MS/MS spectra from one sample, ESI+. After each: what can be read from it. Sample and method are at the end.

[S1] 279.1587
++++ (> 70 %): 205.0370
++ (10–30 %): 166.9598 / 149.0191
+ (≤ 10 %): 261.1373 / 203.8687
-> Best ion formula, uncertain: C16H23O4+. A better scan would help confirm this. Much of the strong signal is not assigned to this ion. tR 11.5 min.

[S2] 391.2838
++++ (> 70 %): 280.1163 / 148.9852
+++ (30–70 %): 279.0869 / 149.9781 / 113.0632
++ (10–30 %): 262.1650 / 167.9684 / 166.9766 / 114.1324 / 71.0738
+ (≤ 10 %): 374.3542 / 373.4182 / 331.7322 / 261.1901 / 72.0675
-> The ion is C24H39O4+. A better scan would help confirm this. Much of the strong signal is not assigned to this ion. tR 12.2 min.

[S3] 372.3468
++++ (> 70 %): 372.3469 [precursor]
+++ (30–70 %): 270.2791 [C17H36NO+] / 129.0910 [C7H13O2+]
-> The ion is C22H46NO3+. A better scan would help confirm this. tR 11.3 min.

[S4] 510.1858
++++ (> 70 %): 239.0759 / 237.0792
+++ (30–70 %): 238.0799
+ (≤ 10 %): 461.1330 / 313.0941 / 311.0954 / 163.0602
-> Candidate ion formulas, none certain: C26H28N3O8+ (95% of fragment height). tR 12.1 min.

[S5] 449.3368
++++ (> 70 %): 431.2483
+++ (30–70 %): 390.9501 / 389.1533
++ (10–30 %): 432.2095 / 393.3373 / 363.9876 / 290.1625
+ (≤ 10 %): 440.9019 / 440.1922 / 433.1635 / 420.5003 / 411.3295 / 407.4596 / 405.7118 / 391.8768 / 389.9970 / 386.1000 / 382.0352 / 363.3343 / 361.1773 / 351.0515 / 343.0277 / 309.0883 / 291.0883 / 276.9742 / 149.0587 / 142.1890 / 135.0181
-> Best ion formula, uncertain: C26H45N2O4+. A better scan would help confirm this. Much of the strong signal is not assigned to this ion. tR 12.3 min.

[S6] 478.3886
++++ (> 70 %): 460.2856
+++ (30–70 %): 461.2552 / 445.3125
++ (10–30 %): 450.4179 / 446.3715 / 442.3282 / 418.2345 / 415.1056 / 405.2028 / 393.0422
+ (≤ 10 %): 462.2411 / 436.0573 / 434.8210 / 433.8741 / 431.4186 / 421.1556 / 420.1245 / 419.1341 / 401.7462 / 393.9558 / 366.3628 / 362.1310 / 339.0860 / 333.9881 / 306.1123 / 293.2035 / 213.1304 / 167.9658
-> Best ion formula, uncertain: C29H52NO4+. A better scan would help confirm this. Much of the strong signal is not assigned to this ion. tR 11.2 min.

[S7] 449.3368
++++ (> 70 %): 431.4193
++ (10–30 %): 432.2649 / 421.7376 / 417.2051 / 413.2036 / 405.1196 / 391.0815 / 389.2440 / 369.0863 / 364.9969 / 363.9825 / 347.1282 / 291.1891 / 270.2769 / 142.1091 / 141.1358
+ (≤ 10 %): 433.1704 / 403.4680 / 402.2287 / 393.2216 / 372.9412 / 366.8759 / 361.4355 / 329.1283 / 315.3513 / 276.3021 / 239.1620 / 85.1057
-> Best ion formula, uncertain: C26H45N2O4+. A better scan would help confirm this. Much of the strong signal is not assigned to this ion. tR 11.7 min.

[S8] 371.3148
++++ (> 70 %): 129.0910 [C7H13O2+]
+++ (30–70 %): 270.2788
+ (≤ 10 %): 352.0911 / 312.3154 / 256.9292 / 199.8488 / 171.0785 / 155.9433 / 134.9816 / 117.9989
-> Best ion formula, uncertain: C22H43O4+. tR 11.9 min.

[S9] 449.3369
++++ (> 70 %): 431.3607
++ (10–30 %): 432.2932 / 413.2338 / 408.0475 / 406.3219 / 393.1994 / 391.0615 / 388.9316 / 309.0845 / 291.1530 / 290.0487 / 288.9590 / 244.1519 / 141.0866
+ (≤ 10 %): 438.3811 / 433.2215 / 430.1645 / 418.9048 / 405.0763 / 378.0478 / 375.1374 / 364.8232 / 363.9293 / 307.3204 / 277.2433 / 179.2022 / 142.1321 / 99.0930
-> Best ion formula, uncertain: C26H45N2O4+. A better scan would help confirm this. Much of the strong signal is not assigned to this ion. tR 12.4 min.

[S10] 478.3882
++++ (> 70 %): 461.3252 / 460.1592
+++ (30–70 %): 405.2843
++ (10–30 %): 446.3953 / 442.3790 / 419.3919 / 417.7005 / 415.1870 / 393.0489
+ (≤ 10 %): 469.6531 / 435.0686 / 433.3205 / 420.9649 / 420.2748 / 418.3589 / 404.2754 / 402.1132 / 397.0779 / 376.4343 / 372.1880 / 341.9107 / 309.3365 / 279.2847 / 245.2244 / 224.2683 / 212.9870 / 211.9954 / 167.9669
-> The ion is C29H52NO4+. A better scan would help confirm this. Much of the strong signal is not assigned to this ion. tR 11.7 min.

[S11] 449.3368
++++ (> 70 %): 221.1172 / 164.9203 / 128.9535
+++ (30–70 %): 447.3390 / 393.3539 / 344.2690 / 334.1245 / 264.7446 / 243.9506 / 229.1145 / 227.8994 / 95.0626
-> Best ion formula, uncertain: C26H45N2O4+. A better scan would help confirm this. tR 12.2 min.

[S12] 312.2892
++++ (> 70 %): 312.2897 [precursor]
++ (10–30 %): 284.2946 [C18H38NO+]
+ (≤ 10 %): 295.2921 / 294.2868 / 277.2794 / 276.2765 / 255.2513 / 170.1539 [C10H20NO+] / 164.1522 / 150.1358 / 149.1321 [C11H17+] / 136.1201 / 135.1171 [C10H15+] / 129.1103 / 128.9533 / 128.1069 [C7H14NO+] / 114.0910 [C6H12NO+] / 112.1199 / 111.1166 [C8H15+] / 109.1008 [C8H13+] / 102.0547 [C4H8NO2+] / 98.1043 / 97.1009 [C7H13+] / 95.0852 [C7H11+]
-> Best ion formula, uncertain: C19H38NO2+. tR 11.4 min.

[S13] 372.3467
++++ (> 70 %): 372.3472 [precursor]
+++ (30–70 %): 129.0911 [C7H13O2+]
++ (10–30 %): 270.2794 [C17H36NO+]
+ (≤ 10 %): 316.3214 [C19H42NO2+] / 190.1440
-> Best ion formula, uncertain: C22H46NO3+. A better scan would help confirm this. tR 11.8 min.

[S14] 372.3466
++++ (> 70 %): 372.3467 [precursor]
++ (10–30 %): 270.2790 [C17H36NO+] / 129.0910 [C7H13O2+]
+ (≤ 10 %): 311.2943 [C20H39O2+] / 298.3102 [C19H40NO+] / 190.1437 [C9H20NO3+] / 106.0861 [C4H12NO2+] / 101.0595 [C5H9O2+]
-> Best ion formula, uncertain: C22H46NO3+. A better scan would help confirm this. tR 11.6 min.

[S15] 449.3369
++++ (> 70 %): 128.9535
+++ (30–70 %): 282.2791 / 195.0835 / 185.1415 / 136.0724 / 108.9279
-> Best ion formula, uncertain: C26H45N2O4+. A better scan would help confirm this. tR 12.4 min.

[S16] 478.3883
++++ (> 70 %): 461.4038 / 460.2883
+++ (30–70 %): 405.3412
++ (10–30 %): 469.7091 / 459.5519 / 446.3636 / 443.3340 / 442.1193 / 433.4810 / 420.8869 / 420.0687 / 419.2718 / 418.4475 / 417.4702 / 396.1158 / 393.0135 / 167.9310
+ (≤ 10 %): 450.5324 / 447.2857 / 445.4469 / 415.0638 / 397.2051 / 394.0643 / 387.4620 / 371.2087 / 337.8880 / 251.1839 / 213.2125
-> Best ion formula, uncertain: C29H52NO4+. A better scan would help confirm this. Much of the strong signal is not assigned to this ion. tR 11.8 min.

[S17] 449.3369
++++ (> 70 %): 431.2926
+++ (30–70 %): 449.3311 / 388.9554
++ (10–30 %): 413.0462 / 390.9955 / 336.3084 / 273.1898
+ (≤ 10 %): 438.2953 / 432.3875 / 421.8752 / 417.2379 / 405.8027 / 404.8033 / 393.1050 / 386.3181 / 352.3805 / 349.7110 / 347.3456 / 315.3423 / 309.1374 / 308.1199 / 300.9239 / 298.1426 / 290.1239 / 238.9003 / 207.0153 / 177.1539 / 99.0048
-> Best ion formula, uncertain: C26H45N2O4+. A better scan would help confirm this. Much of the strong signal is not assigned to this ion. tR 11.5 min.

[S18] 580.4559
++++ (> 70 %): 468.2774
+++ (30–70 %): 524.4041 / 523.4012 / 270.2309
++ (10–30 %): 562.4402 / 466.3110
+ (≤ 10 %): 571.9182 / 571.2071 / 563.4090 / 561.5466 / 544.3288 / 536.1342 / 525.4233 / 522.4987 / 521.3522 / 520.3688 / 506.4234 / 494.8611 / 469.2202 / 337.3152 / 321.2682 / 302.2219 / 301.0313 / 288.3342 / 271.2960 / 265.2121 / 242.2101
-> The ion is C34H62NO6+. A better scan would help confirm this. Much of the strong signal is not assigned to this ion. tR 11.9 min.

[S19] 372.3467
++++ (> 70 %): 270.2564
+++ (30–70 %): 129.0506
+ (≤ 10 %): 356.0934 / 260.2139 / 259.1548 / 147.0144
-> Best ion formula, uncertain: C22H46NO3+. A better scan would help confirm this. tR 11.9 min.

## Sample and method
Organism: Homo sapiens
This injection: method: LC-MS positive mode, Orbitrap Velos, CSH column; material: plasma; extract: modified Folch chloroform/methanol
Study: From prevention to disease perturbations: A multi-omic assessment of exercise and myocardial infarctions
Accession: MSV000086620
